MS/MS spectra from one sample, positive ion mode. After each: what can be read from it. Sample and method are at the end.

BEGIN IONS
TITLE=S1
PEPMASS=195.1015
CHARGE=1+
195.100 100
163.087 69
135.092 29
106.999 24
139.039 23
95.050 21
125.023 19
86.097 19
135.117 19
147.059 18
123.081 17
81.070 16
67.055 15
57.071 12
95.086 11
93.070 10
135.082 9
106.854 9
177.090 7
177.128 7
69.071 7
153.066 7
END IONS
Mass differences fit C4H8 to 139.039, C2H4O2 to 135.082. Fragments with one fitting formula: 139.039 C7H7O3+, 135.117 C10H15+, 135.092 C8H11N2+, 125.023 C6H5O3+, 123.081 C8H11O+, 95.086 C7H11+, 95.050 C6H7O+, 93.070 C7H9+, 86.097 C5H12N+, 81.070 C6H9+, 69.071 C5H9+, 67.055 C5H7+. Commonly read as 86.097 (leucine or isoleucine immonium), though other structures fit. Formula: undetermined. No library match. Elutes at 450 s.

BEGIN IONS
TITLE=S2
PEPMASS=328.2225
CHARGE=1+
116.071 100 C5H10NO2+
86.097 55 C5H12N+
185.165 55 C10H21N2O+
72.081 52 C4H10N+
215.139 29 C10H19N2O3+
169.133 23 C9H17N2O+
70.066 21 C4H8N+
179.081 8 C9H11N2O2+
112.112 8 C7H14N+
98.097 7 C6H12N+
163.087 6 C9H11N2O+
84.081 6 C5H10N+
229.155 5 C11H21N2O3+ loss of C5H9NO
183.100 5
98.985 4
216.130 4
210.086 4
213.161 4
100.076 4
55.055 4
128.887 4
113.023 3
END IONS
[M+H]+ of C16H29N3O4; a weak lead is Leu-Val-Pro, CC(C)CC(N)C(=O)NC(C(=O)N1CCCC1C(=O)O)C(C)C or something close to it. Class: Carboxylic acids and derivatives. Estimated probability 0.52. Elutes at 451 s.
Structure candidates for C16H29N3O4 [M+H]+, most likely first: Ile-Val-Pro, CCC(C)C(N)C(=O)NC(C(=O)N1CCCC1C(=O)O)C(C)C, p=10%; Val-Ile-Pro, CCC(C)C(NC(=O)C(N)C(C)C)C(=O)N1CCCC1C(=O)O, p=8%; Leu-Val-Pro, CC(C)CC(N)C(=O)NC(C(=O)N1CCCC1C(=O)O)C(C)C, p=6%; Val-Leu-Pro, CC(C)CC(NC(=O)C(N)C(C)C)C(=O)N1CCCC1C(=O)O, p=4%; none of these, p=72%

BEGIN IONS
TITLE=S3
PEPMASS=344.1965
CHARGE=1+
227.139 100
181.133 84 C10H17N2O+
182.096 82 C13H12N+
199.123 34 C13H15N2+
158.060 21 C10H8NO+
207.113 19 C11H15N2O2+
156.081 12 C11H10N+
142.123 12 C8H16NO+
227.118 11 C14H15N2O+
70.066 11 C4H8N+
82.066 8 C5H8N+
344.196 7 precursor
72.082 7 C4H10N+
170.097 6 C12H12N+
86.097 4 C5H12N+
153.139 4
84.081 4
56.050 4
210.091 3
327.170 3
END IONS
Likely formula C19H25N3O3 ([M+H]+, ion C19H26N3O3+). Class: Carboxylic acids and derivatives. Estimated probability 0.90. Elutes at 451 s.

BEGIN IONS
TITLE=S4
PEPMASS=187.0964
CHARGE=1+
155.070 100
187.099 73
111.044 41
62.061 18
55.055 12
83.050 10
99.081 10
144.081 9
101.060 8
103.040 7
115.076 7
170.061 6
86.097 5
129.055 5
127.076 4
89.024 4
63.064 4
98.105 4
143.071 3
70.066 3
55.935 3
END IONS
Mass differences fit CH4O to 155.070, C5H8O4 to 55.055. Fragments with one fitting formula: 155.070 C8H11O3+, 144.081 C10H10N+, 129.055 C6H9O3+, 115.076 C6H11O2+, 111.044 C6H7O2+, 103.040 C4H7O3+, 101.060 C5H9O2+, 99.081 C6H11O+, 83.050 C5H7O+. Formula: undetermined. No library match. Elutes at 453 s.

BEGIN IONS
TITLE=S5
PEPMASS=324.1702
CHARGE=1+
137.107 100 C8H13N2+
181.076 59 C12H9N2+
324.170 53 precursor
188.071 18 C11H10NO2+
146.060 5 C9H8NO+
195.113 3
128.071 3
END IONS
Ion formula probably C19H22N3O2+. Estimated probability 0.59. Elutes at 453 s.

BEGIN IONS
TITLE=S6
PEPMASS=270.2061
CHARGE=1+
62.061 100 C2H8NO+
252.196 44 C15H26NO2+ loss of H2O
270.206 22 precursor
191.143 16 C13H19O+ loss of C2H9NO2
107.086 13 C8H11+
173.132 12 C13H17+ loss of C2H11NO3
81.070 10 C6H9+
149.133 7 C11H17+
133.101 7 C10H13+
95.086 7 C7H11+
163.148 7 C12H19+
93.070 6 C7H9+
57.034 6 C3H5O+
135.117 6 C10H15+
253.179 6
122.084 5
209.153 4
85.065 4 C5H9O+
119.085 4
111.081 4
131.086 4
153.103 3
END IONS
A weak lead: NAE 13:2;O, C15H27NO3, [M+H]+. Estimated probability 0.77. Elutes at 454 s.

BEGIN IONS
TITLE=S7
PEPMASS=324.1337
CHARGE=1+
324.134 100 precursor
137.107 97 C8H13N2+
181.076 56 C12H9N2+
207.113 20
188.070 13 C11H10NO2+
86.097 6
194.154 6
70.066 5 C4H8N+
114.091 5 C6H12NO+
146.059 4
169.133 4
112.076 4 C6H10NO+
84.081 4
195.113 4
128.070 4
62.061 3
END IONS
Ion formula probably C18H18N3O3+. Estimated probability 0.58. Elutes at 455 s.

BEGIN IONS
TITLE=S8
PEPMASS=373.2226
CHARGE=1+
215.118 100 C13H15N2O+
198.160 35 C10H20N3O+
345.228 27
199.144 21 C10H19N2O2+
130.065 20 C9H8N+
216.170 19 C10H22N3O2+
114.091 13 C6H12NO+
188.175 6
355.214 4 C20H27N4O2+ loss of H2O
158.060 3
END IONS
Ion formula probably C20H29N4O3+. Estimated probability 0.57. Elutes at 455 s.

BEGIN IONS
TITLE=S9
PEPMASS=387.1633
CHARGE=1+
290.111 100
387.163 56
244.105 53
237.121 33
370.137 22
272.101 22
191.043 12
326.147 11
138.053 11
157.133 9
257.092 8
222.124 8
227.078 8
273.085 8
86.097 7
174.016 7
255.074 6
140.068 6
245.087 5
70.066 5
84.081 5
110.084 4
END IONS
Fragments with one fitting formula: 86.097 C5H12N+, 70.066 C4H8N+. Formula: undetermined. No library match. Elutes at 457 s.

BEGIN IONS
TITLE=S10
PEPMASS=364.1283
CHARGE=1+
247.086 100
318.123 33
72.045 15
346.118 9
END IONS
Composition C20H18N3O4+; not identified further. Elutes at 458 s.

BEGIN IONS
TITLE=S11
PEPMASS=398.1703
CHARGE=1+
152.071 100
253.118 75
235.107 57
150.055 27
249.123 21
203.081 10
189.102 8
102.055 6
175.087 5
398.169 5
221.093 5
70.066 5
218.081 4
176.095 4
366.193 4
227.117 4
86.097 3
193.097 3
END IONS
Fragments with one fitting formula: 152.071 C8H10NO2+, 102.055 C4H8NO2+. Formula: undetermined. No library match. Elutes at 458 s.

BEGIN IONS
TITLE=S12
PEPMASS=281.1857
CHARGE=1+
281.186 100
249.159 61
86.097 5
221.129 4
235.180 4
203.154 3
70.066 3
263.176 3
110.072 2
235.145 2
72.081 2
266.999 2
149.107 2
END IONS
Composition C15H25N2O3+; not identified further. Elutes at 459 s.

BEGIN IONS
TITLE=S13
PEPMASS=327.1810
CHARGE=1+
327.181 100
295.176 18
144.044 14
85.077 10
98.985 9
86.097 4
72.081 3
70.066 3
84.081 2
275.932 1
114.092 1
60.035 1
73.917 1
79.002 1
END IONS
Fragments with one fitting formula: 144.044 C9H6NO+, 114.092 C6H12NO+, 86.097 C5H12N+, 85.077 C4H9N2+, 84.081 C5H10N+, 72.081 C4H10N+, 70.066 C4H8N+. Commonly read as 86.097 (leucine or isoleucine immonium), 70.066 (proline immonium), though other structures fit. Formula: undetermined. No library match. Elutes at 461 s.

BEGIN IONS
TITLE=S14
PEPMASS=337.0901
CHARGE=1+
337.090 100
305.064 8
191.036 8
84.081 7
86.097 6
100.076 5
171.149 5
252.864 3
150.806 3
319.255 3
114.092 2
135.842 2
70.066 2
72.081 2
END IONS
Composition C15H14N4NaO4+; not identified further. This ion alone may not settle the call. Elutes at 462 s.

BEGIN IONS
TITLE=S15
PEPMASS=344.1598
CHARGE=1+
207.113 100 C11H15N2O2+
344.161 33 precursor
161.107 32 C10H13N2+
195.113 15 C10H15N2O2+
189.102 11 C11H13N2O+
326.150 8 C18H20N3O3+ loss of H2O
177.102 7 C10H13N2O+
163.124 5 C10H15N2+
132.045 4
END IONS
Ion formula probably C18H22N3O4+. Estimated probability 0.68. Elutes at 463 s.

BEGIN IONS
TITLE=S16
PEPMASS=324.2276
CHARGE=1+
324.228 100 precursor
194.117 51 C11H16NO2+
114.092 44 C6H12NO+
265.191 9
166.086 8 C9H12NO2+
72.081 6 C4H10N+
72.045 2 C3H6NO+
211.145 2
86.097 2
END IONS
Likely formula C17H29N3O3 ([M+H]+, ion C17H30N3O3+). Estimated probability 0.90. Elutes at 464 s.

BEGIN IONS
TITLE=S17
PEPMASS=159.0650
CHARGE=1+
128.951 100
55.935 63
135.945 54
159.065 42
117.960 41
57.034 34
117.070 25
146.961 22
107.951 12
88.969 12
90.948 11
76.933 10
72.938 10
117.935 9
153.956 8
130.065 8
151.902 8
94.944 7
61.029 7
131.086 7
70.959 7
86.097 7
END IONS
Ion formula probably C7H11O4+. Elutes at 466 s.

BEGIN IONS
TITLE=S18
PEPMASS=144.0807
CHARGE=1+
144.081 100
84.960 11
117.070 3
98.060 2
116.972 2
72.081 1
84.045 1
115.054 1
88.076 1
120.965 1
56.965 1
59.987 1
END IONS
Ion formula probably C10H10N+. Possibly formed in the source. Elutes at 466 s.

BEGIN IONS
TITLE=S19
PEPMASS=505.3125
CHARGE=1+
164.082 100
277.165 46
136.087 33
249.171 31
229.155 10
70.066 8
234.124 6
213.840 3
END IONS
Fragments with one fitting formula: 164.082 C8H10N3O+, 70.066 C4H8N+. Formula: undetermined. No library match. Elutes at 466 s.

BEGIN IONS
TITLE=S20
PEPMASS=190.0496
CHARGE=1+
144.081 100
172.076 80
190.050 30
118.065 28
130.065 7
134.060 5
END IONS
Composition C10H8NO3+; not identified further. This scan alone may not settle the call. Some main peaks are unassigned, so the spectrum may be mixed. Elutes at 467 s.

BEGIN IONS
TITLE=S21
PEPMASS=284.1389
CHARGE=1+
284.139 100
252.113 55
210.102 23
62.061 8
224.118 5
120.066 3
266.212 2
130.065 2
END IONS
Ion formula probably C16H18N3O2+. Elutes at 468 s.

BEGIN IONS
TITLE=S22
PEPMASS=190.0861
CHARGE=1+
144.081 100 C10H10N+ loss of CH2O2
172.076 85 C11H10NO+ loss of H2O
118.065 27 C8H8N+ loss of C3H4O2
190.086 15 precursor
130.065 4
END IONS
[M+H]+ of C11H11NO2; best candidate, uncertain: 2-hydroxy-1-(1H-indol-3-yl)propan-1-one, CC(O)C(=O)c1c[nH]c2ccccc12. Estimated probability 0.51. Elutes at 468 s.
Structure candidates for C11H11NO2 [M+H]+, most likely first: 2-hydroxy-1-(1H-indol-3-yl)propan-1-one, CC(O)C(=O)c1c[nH]c2ccccc12, p=51%; none of these, p=49%

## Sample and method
Organism or sample type: Caenorhabditis elegans
Mass spectrometer: Q Exactive HF
Material: spent medium (exo-metabolome)
Genotype: wild type (N2)
Method: MS2 acquisition: top5
Title: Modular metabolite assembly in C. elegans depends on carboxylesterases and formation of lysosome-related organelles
Tags: metabolomics, C. elegans, carboxylesterase, biosynthesis, Lysosome related organelles, Gut granules
